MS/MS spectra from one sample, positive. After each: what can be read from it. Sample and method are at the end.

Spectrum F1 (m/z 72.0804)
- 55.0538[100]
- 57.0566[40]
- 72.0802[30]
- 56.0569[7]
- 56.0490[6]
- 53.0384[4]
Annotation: C4H10N+; most likely C4H9N as [M+H]+. No structure assigned. Elutes at 90 s.
Structure candidates for C4H9N [M+H]+, most likely first: 0.32 Pyrrolidine, C1CCNC1 | 0.06 cyclopropyl(methanidyl)azanium, [CH2-][NH2+]C1CC1 | 0.05 methanidyl(prop-2-enyl)azanium, C=CC[NH2+][CH2-] | 0.05 1-methanidylazetidin-1-ium, [CH2-][NH+]1CCC1 | 0.04 N-methylprop-1-en-2-amine, C=C(C)NC | 0.48 other
Peak assignments: 72.0802: C4H10N+ precursor | 56.0490: C3H6N+ (loss of CH4) | 55.0538: C4H7+ (loss of NH3)

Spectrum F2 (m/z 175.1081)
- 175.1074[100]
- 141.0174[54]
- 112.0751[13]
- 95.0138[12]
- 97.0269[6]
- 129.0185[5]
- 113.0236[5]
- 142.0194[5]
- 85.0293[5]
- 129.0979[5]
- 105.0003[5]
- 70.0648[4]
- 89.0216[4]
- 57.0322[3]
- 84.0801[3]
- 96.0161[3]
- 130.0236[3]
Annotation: Ion formula C7H15N2O3+; adduct and structure open. This scan alone may not settle the call. Elutes at 89 s.

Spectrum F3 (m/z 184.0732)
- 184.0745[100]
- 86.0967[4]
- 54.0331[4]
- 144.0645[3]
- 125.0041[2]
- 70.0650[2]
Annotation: Best ion formula, uncertain: C5H15NO4P+. Likely class: Organic phosphoric acids and derivatives. Elutes at 87 s.
Peak assignments: 184.0745: C5H15NO4P+ precursor | 86.0967: C5H12N+ (loss of H3PO4) | 70.0650: C4H8N+ | 54.0331: C3H4N+

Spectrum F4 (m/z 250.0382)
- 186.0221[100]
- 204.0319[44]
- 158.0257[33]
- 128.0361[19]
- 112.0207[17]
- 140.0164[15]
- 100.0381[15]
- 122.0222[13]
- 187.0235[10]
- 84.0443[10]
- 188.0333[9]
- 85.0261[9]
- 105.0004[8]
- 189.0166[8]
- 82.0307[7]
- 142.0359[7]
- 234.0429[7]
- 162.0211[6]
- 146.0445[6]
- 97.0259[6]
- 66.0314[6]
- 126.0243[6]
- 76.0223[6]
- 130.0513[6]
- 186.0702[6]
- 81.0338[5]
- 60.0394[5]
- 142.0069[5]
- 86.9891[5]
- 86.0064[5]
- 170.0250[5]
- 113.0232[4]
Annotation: C8H12NO6S+; most likely C8H11NO6S as [M+H]+. No structure assigned. Likely class: Carboxylic acids and derivatives. Elutes at 95 s.
Structure candidates for C8H11NO6S [M+H]+, most likely first: 0.37 2-(2-carboxyethyl)-1,3-thiazolidine-2,4-dicarboxylic acid, O=C(O)CCC1(C(=O)O)NC(C(=O)O)CS1 | 0.63 other
Peak assignments: 204.0319: C7H10NO4S+ (loss of CH2O2) | 186.0221: C7H8NO3S+ (loss of CH2O2 + H2O) | 162.0211: C5H8NO3S+ (loss of C3H4O3) | 146.0445: C5H8NO4+ | 140.0164: C6H6NOS+ | 112.0207: C5H6NS+ | 105.0004: C3H5O2S+ | 86.9891: C3H3OS+ | 86.0064: C3H4NS+ | 84.0443: C4H6NO+ | 81.0338: C5H5O+ | 76.0223: C2H6NS+

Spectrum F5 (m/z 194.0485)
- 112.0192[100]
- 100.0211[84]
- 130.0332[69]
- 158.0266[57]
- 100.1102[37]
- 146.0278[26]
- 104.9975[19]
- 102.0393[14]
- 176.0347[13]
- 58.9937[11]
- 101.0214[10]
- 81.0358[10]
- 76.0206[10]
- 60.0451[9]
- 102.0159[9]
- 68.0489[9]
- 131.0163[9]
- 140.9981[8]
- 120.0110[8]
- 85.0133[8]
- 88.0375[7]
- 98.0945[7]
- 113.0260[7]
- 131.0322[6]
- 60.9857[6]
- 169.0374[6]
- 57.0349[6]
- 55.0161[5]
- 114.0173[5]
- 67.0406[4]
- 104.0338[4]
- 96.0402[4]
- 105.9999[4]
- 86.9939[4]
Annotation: Best ion formula, uncertain: C6H12NO4S+. This spectrum alone may not be enough to confirm it. Elutes at 93 s.

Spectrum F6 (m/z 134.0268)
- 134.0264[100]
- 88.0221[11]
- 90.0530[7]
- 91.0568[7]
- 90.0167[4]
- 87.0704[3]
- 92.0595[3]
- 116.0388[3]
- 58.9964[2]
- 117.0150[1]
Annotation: Best ion formula, uncertain: C4H8NO2S+. This scan alone may not settle the call. Elutes at 87 s.

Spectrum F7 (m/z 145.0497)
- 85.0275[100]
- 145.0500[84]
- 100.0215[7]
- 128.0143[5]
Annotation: Ion formula C6H9O4+; adduct and structure open. This scan alone may not settle the call. Elutes at 107 s.
Peak assignments: 145.0500: C6H9O4+ precursor | 85.0275: C4H5O2+ (loss of C2H4O2)

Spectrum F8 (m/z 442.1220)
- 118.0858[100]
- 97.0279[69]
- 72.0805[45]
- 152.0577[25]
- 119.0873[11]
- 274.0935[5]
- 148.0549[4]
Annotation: Small ions: 118.0858 C5H12NO2+, 72.0805 C4H10N+. No confident formula. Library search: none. Elutes at 91 s.

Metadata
Mass spectrometer: 6545 Q-TOF LC/MS
Preparation in this study: 5 million A549 cells extracted with cold methanol/water, lyophilized, redissolved in acetonitrile/water; Agilent 1290 UHPLC with Poroshell 120 SB-C18 column, Agilent 6545 Q-TOF.
Run details: run type: pooled QC
Project: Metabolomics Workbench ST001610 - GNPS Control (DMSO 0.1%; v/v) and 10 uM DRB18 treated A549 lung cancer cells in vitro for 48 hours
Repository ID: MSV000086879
